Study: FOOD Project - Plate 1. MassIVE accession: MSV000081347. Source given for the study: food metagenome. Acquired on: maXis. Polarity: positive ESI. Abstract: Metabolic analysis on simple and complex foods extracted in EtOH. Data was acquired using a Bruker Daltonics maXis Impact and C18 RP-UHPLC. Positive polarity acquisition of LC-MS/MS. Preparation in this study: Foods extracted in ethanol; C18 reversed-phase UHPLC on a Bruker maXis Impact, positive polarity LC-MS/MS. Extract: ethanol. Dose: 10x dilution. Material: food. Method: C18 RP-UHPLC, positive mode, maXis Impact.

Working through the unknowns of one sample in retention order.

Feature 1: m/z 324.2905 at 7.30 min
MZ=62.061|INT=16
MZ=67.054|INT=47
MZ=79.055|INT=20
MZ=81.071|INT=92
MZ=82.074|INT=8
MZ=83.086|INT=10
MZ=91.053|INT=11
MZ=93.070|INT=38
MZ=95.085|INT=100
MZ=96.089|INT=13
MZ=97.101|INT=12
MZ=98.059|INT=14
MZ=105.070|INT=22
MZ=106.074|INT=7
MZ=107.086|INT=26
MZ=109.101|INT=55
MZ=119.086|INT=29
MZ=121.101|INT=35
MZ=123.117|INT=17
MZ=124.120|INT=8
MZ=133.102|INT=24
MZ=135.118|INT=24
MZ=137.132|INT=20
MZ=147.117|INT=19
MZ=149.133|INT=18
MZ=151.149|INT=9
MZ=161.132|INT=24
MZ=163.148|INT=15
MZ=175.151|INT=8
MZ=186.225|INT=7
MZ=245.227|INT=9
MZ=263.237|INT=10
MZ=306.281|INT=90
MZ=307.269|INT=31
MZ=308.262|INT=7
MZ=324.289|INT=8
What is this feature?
Ion C20H38NO2+, likely [M+H]+ of C20H37NO2; structure open.
Peak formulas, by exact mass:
  m/z 67.054 C5H7+
  m/z 79.055 C6H7+
  m/z 81.071 C6H9+
  m/z 83.086 C6H11+
  m/z 93.070 C7H9+
  m/z 95.085 C7H11+
  m/z 97.101 C7H13+
  m/z 98.059 C5H8NO+
  m/z 105.070 C8H9+
  m/z 107.086 C8H11+
  m/z 109.101 C8H13+
  m/z 119.086 C9H11+
  m/z 121.101 C9H13+
  m/z 123.117 C9H15+
  m/z 133.102 C10H13+
  m/z 147.117 C11H15+
  m/z 149.133 C11H17+
  m/z 161.132 C12H17+
  m/z 163.148 C12H19+
  m/z 245.227 C18H29+ loss of C2H9NO2
  m/z 263.237 C18H31O+ loss of C2H7NO
  m/z 306.281 C20H36NO+ loss of H2O
  m/z 324.289 C20H38NO2+ (precursor)

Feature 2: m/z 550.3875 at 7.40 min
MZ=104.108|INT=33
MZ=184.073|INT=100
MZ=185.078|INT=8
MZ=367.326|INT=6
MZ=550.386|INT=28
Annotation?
Likely the lipid LPC 20:1 (C28H56NO7P, [M+H]+). A better scan would help confirm this.
Peak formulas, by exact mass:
  m/z 184.073 C5H15NO4P+
  m/z 550.386 C28H57NO7P+ (precursor)

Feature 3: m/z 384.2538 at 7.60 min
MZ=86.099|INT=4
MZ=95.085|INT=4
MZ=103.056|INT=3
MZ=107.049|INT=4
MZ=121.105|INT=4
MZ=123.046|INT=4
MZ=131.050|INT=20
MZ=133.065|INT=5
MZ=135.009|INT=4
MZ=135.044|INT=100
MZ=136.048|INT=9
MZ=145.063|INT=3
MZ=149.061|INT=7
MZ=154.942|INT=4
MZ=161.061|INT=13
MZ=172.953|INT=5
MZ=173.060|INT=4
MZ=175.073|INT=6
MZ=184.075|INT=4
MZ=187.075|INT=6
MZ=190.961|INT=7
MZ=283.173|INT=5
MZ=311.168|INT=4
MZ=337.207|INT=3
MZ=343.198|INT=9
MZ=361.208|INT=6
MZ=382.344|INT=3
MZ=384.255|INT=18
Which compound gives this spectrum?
No confident formula. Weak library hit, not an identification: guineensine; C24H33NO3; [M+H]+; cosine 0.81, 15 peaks.

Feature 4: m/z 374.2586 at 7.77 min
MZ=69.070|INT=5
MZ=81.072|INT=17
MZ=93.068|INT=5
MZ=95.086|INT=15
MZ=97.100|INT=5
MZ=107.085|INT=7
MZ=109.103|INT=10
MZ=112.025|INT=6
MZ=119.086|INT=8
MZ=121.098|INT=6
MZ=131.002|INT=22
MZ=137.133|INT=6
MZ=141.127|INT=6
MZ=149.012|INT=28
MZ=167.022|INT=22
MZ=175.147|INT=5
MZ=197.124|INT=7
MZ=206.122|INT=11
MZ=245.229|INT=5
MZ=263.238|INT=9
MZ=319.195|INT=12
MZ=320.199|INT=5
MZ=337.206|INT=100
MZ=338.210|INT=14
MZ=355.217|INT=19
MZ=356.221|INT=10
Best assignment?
By mass alone: 137.133 C10H17+, 95.086 C7H11+. No confident formula. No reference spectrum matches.

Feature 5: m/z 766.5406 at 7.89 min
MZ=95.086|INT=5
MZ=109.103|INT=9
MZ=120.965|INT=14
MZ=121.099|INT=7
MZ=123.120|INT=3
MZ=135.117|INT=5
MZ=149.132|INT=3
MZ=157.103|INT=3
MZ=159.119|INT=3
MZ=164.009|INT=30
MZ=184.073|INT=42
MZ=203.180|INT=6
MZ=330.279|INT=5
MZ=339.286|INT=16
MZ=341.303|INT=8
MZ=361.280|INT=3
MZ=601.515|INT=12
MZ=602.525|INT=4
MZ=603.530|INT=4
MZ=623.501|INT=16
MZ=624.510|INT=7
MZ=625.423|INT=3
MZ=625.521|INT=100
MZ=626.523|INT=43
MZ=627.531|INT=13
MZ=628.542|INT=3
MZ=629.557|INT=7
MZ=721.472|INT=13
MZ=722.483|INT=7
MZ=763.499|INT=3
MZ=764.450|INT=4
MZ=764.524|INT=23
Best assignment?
The ion is C43H77NO8P+.

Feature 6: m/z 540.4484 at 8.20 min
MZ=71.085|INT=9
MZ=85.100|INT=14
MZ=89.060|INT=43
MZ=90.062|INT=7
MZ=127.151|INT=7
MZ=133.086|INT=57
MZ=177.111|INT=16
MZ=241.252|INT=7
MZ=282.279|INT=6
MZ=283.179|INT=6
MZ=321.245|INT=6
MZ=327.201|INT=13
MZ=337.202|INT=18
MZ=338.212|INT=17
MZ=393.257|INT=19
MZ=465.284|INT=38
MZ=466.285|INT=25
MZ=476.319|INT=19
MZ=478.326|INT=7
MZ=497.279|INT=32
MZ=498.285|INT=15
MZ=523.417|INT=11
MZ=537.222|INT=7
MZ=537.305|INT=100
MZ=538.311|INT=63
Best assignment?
Ion formula probably C28H62NO8+. Some main peaks are unassigned, so the spectrum may be mixed.

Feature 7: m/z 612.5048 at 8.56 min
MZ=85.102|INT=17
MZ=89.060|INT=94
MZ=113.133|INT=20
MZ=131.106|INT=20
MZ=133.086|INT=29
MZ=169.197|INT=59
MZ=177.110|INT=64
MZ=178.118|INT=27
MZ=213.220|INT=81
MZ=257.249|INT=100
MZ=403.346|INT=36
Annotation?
Tentatively CCCCCCCCCCCCCCCCOCCOCCOCCOCCOCCOCCOCCOCCO or a related isomer (C32H66O9, [M+NH4]+).

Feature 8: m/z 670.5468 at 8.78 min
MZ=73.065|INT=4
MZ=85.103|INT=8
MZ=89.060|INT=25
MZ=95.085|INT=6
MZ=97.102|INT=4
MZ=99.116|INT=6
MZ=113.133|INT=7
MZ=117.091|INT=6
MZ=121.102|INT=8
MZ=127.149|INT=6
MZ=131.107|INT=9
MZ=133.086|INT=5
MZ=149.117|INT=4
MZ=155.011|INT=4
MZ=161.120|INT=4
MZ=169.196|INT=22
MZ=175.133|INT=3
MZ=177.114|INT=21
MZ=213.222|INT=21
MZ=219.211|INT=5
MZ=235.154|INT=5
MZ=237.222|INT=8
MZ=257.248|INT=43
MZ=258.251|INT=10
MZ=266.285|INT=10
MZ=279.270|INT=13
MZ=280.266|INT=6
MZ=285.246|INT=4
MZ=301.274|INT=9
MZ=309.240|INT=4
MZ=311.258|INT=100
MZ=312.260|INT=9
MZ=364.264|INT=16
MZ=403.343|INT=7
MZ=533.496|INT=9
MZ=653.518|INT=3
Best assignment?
By mass alone: 131.107 C7H15O2+, 127.149 C9H19+, 121.102 C9H13+, 113.133 C8H17+, 99.116 C7H15+, 89.060 C4H9O2+. Commonly read as 89.060 (polyethylene glycol unit), though other structures fit. No confident formula. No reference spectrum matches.

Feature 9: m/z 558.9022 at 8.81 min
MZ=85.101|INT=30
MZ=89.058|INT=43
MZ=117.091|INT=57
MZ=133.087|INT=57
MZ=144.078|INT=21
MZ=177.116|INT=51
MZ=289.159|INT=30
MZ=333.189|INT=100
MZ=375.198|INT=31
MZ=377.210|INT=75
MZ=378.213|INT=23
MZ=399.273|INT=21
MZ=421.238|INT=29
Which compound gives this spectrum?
By mass alone: 133.087 C6H13O3+, 85.101 C6H13+. Commonly read as 133.087 (polyethylene glycol unit), though other structures fit. No confident formula. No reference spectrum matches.

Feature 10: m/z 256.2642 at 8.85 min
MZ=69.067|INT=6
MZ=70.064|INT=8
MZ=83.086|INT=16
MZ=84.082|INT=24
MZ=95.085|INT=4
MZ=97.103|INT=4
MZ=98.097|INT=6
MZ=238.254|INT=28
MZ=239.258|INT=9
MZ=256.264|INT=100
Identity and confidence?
Ion C16H34NO+, likely [M+H]+ of C16H33NO; structure open. A better scan would help confirm this.
Peak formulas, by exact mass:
  m/z 70.064 C4H8N+
  m/z 83.086 C6H11+
  m/z 84.082 C5H10N+
  m/z 95.085 C7H11+
  m/z 98.097 C6H12N+
  m/z 238.254 C16H32N+ loss of H2O
  m/z 256.264 C16H34NO+ (precursor)
Candidates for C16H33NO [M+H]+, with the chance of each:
  1-aminohexadec-3-en-2-ol, CCCCCCCCCCCCC=CC(O)CN 8%
  2-(tetradec-1-enylamino)ethanol, CCCCCCCCCCCCC=CNCCO 3%
  something else 89%

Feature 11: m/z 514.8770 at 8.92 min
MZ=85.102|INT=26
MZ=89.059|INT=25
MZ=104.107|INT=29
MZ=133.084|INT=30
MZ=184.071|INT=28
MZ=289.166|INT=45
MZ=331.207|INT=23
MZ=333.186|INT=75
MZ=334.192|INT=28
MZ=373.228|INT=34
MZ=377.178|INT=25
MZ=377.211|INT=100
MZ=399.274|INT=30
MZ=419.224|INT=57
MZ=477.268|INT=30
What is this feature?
By mass alone: 104.107 C5H14NO+, 89.059 C4H9O2+, 85.102 C6H13+. Commonly read as 104.107 (choline), 89.059 (polyethylene glycol unit), though other structures fit. No confident formula. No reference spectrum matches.

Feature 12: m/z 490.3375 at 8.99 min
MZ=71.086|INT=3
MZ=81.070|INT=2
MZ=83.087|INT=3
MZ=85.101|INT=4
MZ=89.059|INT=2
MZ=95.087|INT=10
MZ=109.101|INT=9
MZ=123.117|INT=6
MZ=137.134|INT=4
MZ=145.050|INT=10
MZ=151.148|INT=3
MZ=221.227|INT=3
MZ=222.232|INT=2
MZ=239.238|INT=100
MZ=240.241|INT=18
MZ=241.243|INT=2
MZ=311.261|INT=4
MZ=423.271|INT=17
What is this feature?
By mass alone: 123.117 C9H15+, 109.101 C8H13+. Formula candidates: C25H48NO8+, score 0.30. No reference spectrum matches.

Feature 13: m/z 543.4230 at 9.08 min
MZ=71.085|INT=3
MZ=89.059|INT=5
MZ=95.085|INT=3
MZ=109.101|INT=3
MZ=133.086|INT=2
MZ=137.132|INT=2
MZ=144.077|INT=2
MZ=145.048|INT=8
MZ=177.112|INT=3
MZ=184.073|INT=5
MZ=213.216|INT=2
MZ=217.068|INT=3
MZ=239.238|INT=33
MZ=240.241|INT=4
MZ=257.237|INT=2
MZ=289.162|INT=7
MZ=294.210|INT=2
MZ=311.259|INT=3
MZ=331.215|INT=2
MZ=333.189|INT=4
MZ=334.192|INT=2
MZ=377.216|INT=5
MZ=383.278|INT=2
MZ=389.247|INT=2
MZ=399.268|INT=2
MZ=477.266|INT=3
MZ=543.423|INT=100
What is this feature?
By mass alone: 137.132 C10H17+, 133.086 C6H13O3+, 109.101 C8H13+, 95.085 C7H11+. No confident formula. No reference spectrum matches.

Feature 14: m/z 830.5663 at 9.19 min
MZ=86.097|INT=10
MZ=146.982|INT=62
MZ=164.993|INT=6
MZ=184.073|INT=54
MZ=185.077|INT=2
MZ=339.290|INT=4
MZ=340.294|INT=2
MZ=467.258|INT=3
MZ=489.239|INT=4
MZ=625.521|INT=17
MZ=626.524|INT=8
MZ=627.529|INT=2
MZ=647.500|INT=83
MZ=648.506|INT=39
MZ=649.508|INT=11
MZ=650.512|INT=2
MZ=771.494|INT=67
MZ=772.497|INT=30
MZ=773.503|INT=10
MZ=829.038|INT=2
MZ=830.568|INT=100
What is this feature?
Likely the lipid PC 38:5 (C46H82NO8P, [M+Na]+). A better scan would help confirm this.
Peak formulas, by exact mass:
  m/z 86.097 C5H12N+
  m/z 146.982 C2H5NaO4P+
  m/z 164.993 C2H7NaO5P+
  m/z 339.290 C21H39O3+
  m/z 489.239 C25H39NaO6P+
  m/z 625.521 C41H69O4+
  m/z 771.494 C43H73NaO8P+ loss of C3H9N
  m/z 830.568 C46H82NNaO8P+ (precursor)

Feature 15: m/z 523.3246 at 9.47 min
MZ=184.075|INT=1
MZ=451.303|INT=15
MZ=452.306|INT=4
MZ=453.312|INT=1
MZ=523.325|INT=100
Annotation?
Ion C27H48NaO8+, likely [M+Na]+ of C27H48O8; structure open.
Peak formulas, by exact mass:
  m/z 451.303 C24H44NaO6+ loss of C3H4O2
  m/z 523.325 C27H48NaO8+ (precursor)

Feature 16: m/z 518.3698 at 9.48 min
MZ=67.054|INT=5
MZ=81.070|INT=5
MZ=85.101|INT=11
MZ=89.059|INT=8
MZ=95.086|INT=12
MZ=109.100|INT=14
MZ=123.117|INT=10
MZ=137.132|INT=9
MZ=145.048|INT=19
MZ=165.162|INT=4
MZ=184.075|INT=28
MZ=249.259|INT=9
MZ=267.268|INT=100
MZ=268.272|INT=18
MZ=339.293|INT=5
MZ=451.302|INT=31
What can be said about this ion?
Ion C27H52NO8+, likely [M+NH4]+ of C27H48O8; structure open. Another ion of the same compound would help confirm this.
Peak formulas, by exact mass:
  m/z 67.054 C5H7+
  m/z 81.070 C6H9+
  m/z 85.101 C6H13+
  m/z 95.086 C7H11+
  m/z 109.100 C8H13+
  m/z 123.117 C9H15+
  m/z 137.132 C10H17+
  m/z 249.259 C18H33+
  m/z 267.268 C18H35O+
